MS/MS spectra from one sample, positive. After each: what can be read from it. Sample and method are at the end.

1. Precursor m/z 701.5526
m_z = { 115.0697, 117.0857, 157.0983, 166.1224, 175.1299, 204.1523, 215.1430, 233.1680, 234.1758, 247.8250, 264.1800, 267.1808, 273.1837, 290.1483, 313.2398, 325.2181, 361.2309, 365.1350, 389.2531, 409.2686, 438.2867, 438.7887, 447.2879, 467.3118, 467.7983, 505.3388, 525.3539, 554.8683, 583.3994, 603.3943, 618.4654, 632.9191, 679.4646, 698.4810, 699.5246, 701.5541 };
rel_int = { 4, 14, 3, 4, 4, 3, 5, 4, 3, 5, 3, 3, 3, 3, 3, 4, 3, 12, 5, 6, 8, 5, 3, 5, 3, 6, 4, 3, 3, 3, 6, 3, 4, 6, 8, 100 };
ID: Best ion formula, uncertain: C38H78NaO9+. Another ion of the same compound would help confirm this. RT 6.8 min.

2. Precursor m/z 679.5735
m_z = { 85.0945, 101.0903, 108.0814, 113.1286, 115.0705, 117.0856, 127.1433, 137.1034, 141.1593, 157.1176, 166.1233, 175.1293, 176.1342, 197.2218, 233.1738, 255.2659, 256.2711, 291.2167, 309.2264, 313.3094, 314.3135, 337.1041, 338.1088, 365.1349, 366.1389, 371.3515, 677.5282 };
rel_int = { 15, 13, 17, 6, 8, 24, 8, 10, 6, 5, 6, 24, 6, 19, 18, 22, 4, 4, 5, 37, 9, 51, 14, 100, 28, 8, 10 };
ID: Fragment formulas: 313.3094 C20H41O2+, 255.2659 C17H35O+. Best ion formula, uncertain: C38H79O9+. RT 6.8 min.

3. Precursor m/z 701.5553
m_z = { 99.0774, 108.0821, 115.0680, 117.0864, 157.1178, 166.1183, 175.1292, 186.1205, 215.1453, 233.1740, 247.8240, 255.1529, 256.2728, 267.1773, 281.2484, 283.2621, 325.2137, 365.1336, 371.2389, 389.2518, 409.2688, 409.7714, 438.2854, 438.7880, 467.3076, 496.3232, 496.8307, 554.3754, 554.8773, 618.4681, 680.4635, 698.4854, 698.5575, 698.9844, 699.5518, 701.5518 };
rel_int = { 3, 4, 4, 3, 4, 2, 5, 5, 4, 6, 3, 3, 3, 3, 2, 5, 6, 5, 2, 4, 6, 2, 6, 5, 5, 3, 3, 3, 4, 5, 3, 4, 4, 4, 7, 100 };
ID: Best ion formula, uncertain: C38H78NaO9+. Another ion of the same compound would help confirm this. RT 6.8 min.

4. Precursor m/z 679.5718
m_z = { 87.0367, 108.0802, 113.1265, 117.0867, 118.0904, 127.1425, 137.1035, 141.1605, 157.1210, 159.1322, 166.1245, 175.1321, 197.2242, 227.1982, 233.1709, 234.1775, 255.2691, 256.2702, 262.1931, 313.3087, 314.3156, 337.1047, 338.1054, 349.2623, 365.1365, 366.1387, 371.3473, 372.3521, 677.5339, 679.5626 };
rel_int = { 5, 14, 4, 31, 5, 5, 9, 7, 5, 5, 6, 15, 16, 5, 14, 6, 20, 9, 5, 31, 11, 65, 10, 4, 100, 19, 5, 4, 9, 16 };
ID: Assigned ions: 313.3087 C20H41O2+, 255.2691 C17H35O+. Best ion formula, uncertain: C38H79O9+. RT 6.8 min.

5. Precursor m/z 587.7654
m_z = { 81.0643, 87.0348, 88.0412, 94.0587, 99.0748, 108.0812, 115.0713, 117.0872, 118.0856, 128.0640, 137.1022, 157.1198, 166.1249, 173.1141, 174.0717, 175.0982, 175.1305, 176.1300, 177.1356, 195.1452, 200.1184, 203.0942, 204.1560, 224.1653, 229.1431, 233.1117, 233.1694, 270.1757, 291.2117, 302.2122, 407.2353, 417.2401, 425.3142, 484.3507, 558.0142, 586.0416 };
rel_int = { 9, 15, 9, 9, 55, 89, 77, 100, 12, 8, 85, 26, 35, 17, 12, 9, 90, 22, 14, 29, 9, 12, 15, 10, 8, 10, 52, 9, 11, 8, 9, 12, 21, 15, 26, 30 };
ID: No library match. Formula: undetermined. Fragments with one fitting formula: 118.0856 C5H12NO2+, 108.0812 C7H10N+. RT 6.8 min.

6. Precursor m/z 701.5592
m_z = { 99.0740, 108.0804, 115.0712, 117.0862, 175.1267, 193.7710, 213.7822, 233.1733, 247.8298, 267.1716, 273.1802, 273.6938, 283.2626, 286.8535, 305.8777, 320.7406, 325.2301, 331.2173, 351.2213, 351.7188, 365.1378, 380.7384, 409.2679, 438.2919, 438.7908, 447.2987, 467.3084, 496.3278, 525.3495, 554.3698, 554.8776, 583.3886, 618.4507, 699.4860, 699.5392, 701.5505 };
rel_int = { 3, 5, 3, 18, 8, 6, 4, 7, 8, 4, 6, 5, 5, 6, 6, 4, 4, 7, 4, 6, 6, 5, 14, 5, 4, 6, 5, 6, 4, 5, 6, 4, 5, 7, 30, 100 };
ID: Best ion formula, uncertain: C38H78NaO9+. Another ion of the same compound would help confirm this. RT 6.8 min.

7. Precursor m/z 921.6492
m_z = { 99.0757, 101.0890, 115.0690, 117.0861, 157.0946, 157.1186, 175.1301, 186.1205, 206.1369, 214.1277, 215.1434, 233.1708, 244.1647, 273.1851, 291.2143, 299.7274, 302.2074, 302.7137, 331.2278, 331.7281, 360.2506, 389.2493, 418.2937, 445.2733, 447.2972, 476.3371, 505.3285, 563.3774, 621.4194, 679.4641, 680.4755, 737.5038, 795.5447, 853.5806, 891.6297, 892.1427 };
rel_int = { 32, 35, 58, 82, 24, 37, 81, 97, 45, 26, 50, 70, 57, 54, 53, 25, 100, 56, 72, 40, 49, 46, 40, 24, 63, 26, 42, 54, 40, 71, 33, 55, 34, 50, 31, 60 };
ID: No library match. Formula: undetermined. Precursor loses CH2O to 891.6297, C5H8 to 853.5806. RT 6.9 min.

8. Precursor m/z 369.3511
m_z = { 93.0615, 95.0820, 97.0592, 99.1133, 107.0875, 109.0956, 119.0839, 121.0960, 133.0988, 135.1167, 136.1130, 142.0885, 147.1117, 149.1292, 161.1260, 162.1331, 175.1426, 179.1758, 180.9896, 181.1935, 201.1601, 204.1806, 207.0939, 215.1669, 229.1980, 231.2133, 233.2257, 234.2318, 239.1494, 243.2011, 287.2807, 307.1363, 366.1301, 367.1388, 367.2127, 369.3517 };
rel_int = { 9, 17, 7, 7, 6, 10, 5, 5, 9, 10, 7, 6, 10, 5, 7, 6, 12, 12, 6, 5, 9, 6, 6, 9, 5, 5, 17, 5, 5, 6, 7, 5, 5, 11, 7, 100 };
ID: Ion formula C27H45+; adduct and structure open. A better scan would help confirm this. RT 6.9 min.

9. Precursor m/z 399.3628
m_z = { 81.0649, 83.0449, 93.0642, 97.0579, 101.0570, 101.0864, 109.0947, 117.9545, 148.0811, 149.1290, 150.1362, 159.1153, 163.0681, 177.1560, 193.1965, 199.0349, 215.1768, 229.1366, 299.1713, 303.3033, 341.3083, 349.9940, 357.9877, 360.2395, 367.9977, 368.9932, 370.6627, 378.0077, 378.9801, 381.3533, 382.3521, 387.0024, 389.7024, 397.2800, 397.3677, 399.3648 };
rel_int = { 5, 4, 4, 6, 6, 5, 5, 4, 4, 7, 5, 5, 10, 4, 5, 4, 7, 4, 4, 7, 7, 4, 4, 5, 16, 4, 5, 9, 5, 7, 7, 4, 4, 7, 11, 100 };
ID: Best ion formula, uncertain: C28H47O+. A better scan would help confirm this. RT 7.0 min.

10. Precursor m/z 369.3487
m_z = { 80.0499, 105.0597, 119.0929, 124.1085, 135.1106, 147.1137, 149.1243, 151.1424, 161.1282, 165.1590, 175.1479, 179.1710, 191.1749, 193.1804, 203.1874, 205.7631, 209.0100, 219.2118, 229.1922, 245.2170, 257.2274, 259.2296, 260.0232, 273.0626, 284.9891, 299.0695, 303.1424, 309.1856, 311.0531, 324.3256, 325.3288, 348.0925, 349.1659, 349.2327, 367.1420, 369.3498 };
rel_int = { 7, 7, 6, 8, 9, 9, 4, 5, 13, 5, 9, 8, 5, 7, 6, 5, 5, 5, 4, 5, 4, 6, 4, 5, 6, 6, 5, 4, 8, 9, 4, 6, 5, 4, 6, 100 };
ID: Best ion formula, uncertain: C27H45+. A better scan would help confirm this. RT 7.0 min.

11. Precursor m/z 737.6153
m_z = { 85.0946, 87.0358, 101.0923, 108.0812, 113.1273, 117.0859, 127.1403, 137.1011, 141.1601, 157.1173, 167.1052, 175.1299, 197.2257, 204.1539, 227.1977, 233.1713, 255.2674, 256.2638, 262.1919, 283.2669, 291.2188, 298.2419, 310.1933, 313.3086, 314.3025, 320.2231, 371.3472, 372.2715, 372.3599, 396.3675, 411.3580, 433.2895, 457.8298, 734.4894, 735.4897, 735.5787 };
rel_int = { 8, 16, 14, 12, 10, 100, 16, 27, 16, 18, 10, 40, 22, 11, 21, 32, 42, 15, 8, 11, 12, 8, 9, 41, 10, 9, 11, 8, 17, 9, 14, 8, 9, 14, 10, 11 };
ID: Best ion formula, uncertain: C41H85O10+. A better scan would help confirm this. Some main peaks are unassigned, so the spectrum may be mixed. RT 7.0 min.

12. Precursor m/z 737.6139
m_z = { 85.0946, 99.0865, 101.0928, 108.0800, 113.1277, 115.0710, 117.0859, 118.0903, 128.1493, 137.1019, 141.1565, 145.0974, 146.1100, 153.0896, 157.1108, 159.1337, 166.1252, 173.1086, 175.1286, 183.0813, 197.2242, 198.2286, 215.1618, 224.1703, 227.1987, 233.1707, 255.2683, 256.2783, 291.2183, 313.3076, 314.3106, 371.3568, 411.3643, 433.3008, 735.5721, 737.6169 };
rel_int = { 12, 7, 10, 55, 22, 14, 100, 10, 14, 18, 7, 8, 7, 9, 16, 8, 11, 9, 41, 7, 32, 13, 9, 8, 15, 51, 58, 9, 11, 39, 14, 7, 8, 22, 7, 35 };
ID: Best ion formula, uncertain: C41H85O10+. A better scan would help confirm this. Some main peaks are unassigned, so the spectrum may be mixed. RT 7.0 min.

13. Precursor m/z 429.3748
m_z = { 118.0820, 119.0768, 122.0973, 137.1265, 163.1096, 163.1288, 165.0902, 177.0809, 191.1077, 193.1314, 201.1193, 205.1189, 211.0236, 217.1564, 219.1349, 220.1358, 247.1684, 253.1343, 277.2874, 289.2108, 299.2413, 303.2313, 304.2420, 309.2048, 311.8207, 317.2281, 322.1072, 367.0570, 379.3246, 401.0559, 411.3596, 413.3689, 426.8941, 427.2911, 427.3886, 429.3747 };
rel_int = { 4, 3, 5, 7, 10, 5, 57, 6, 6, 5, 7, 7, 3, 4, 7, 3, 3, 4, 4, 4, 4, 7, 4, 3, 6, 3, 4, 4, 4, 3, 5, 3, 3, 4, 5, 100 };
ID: Ion formula C29H49O2+; adduct and structure open. A better scan would help confirm this. (p = 0.95). RT 7.0 min.

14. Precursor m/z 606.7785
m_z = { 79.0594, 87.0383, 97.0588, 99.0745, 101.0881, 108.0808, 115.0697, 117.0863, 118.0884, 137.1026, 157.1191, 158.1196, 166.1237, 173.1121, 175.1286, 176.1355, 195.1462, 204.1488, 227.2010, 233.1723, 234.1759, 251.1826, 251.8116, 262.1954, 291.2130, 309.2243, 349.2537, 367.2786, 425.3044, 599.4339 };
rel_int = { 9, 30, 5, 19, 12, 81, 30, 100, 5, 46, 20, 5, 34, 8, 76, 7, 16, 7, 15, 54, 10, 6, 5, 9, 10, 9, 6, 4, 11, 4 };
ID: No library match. Formula: undetermined. Fragments with one fitting formula: 166.1237 C10H16NO+, 108.0808 C7H10N+. RT 7.1 min.

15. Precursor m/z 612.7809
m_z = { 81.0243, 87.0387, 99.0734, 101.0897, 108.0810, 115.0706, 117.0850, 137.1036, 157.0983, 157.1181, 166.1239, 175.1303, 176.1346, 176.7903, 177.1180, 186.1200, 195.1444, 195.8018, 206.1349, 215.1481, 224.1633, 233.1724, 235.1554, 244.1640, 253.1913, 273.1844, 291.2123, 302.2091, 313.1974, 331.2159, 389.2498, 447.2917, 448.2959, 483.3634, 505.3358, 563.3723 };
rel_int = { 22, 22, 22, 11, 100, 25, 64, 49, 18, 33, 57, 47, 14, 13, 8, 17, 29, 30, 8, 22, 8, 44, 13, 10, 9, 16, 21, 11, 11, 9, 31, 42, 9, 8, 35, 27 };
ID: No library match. Formula: undetermined. Fragments with one fitting formula: 108.0810 C7H10N+. RT 7.2 min.

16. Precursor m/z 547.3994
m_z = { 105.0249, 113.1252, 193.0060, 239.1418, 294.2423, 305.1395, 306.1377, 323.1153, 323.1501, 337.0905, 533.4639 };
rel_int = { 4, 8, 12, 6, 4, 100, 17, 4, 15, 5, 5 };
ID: Assigned ions: 323.1501 C17H23O6+, 305.1395 C17H21O5+. Tentatively Tris(2-ethylhexyl)trimellitate, CCCCC(CC)COC(=O)c1ccc(C(=O)OCC(CC)CCCC)c(C(=O)OCC(CC)CCCC)c1 or a related isomer (C33H54O6, [M+H]+). (p = 0.58). RT 7.2 min.
Candidates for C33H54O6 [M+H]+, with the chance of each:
- Tris(2-ethylhexyl)trimellitate, CCCCC(CC)COC(=O)c1ccc(C(=O)OCC(CC)CCCC)c(C(=O)OCC(CC)CCCC)c1 43%
- trioctyl benzene-1,2,4-tricarboxylate, CCCCCCCCOC(=O)c1ccc(C(=O)OCCCCCCCC)c(C(=O)OCCCCCCCC)c1 15%
- something else 42%

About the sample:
Organism or sample type: Homo sapiens
MS platform: maXis
Study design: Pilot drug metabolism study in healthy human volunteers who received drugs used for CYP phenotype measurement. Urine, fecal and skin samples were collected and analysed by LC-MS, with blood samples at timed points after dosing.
Clinical group: healthy
Material: skin
Study: DrugMetabolism
Repository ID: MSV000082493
